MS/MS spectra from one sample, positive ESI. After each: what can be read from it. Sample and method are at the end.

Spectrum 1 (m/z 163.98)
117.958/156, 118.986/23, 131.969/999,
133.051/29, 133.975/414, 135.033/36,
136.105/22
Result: Reads as inorganic or metal-containing ion. This scan alone may not settle the call. (p = 0.78). tR 948 s.

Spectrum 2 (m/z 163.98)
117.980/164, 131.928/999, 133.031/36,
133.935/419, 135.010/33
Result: Reads as inorganic or metal-containing ion. This scan alone may not settle the call. (p = 0.78). tR 949 s.

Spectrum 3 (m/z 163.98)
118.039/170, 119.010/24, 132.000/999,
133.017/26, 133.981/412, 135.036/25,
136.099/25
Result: Reads as inorganic or metal-containing ion. This scan alone may not settle the call. (p = 0.78). tR 950 s.

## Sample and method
MS platform: LTQ Orbitrap Velos (Thermo Scientific)
Study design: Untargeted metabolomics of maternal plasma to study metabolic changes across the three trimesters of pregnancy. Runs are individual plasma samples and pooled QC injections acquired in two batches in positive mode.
Sample: run type: pooled QC
Title: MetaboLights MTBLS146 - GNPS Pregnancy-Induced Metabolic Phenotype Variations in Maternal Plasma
Keywords: Homo sapiens
Accession: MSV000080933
